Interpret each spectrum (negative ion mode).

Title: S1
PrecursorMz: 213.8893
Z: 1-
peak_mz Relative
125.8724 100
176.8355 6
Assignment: Reads as inorganic or metal-containing ion. Eluted at 80 s. CE 35.

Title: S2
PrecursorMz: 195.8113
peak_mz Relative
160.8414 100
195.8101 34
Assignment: Reads as inorganic or metal-containing ion. Eluted at 81 s. CE 35.

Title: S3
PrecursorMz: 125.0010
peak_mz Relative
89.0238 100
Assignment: Tentative composition C3H6ClO3-. Eluted at 80 s. CE 35.
Fragment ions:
89.0238 = C3H5O3-

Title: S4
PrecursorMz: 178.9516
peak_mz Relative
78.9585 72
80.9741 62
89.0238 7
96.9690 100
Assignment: Reads as inorganic or metal-containing ion. Eluted at 77 s. CE 35.

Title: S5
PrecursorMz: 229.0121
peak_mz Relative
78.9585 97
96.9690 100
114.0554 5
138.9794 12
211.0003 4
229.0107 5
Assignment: Tentatively Ribose-5-phosphate, O=CC(O)C(O)C(O)COP(=O)(O)O (C5H11O8P, [M-H]-). Eluted at 77 s. CE 35.
Fragment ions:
229.0107 = C5H10O8P- (precursor)
211.0003 = C5H8O7P-
138.9794 = C2H4O5P-
96.9690 = H2O4P-
78.9585 = O3P-
Chance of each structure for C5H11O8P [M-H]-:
Ribose-5-phosphate, O=CC(O)C(O)C(O)COP(=O)(O)O (59%)
Ribose 5-phosphate, O=P(O)(O)OCC1OC(O)C(O)C1O (8%)
something else (33%)

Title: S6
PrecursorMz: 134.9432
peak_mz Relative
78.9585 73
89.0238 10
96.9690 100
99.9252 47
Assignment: Reads as inorganic or metal-containing ion. The spectrum may be mixed. Eluted at 80 s. CE 35.

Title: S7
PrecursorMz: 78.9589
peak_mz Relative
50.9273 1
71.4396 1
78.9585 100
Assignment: Tentative composition O3P-. Possibly formed in the source. Eluted at 83 s. CE 35.

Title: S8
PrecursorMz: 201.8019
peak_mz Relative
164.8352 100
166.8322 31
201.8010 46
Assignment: Reads as inorganic or metal-containing ion. Eluted at 78 s. CE 35.

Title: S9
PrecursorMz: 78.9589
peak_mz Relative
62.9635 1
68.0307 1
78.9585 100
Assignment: The ion is O3P-. Possibly formed in the source. Eluted at 78 s. CE 35.

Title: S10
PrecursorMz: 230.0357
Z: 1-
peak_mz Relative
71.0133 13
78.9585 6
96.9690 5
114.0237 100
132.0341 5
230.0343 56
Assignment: Ranked ion formulas (unconfirmed): C5H14NO5P2- (score 0.49, explains 93%); C6H14ClNO4P- (score 0.19, explains 93%). Eluted at 76 s. CE 35.

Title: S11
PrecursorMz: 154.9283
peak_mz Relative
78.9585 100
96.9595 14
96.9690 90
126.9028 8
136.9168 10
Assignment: Reads as inorganic or metal-containing ion. Eluted at 85 s. CE 35.

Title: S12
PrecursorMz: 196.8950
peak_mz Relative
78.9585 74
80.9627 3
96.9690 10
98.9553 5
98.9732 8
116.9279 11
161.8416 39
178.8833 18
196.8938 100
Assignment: Reads as inorganic or metal-containing ion. Eluted at 78 s. CE 35.

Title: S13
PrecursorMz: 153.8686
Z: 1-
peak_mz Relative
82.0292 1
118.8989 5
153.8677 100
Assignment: Reads as inorganic or metal-containing ion. A better scan would help confirm this. Eluted at 77 s. CE 35.

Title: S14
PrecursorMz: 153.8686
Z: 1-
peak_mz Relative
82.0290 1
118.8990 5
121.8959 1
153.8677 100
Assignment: Reads as inorganic or metal-containing ion. A better scan would help confirm this. Eluted at 83 s. CE 35.

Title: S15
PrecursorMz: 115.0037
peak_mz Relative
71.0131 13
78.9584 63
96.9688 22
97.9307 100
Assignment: C4H3O4-; most likely C4H4O4 as [M-H]-. No structure assigned. Much of the strong signal is not assigned to this ion. The spectrum may be mixed. Eluted at 78 s. CE 35.

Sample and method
Source: Homo sapiens
MS platform: Thermo Fusion Tribrid Orbitrap
Study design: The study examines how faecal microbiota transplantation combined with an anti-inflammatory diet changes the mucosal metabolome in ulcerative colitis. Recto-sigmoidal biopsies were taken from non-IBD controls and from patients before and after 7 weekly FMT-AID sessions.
Run details: material: colon biopsy; treatment: before FMT-AID; clinical group: ulcerative colitis; sample source: Biopsy; factor: Pre-FMT
Title: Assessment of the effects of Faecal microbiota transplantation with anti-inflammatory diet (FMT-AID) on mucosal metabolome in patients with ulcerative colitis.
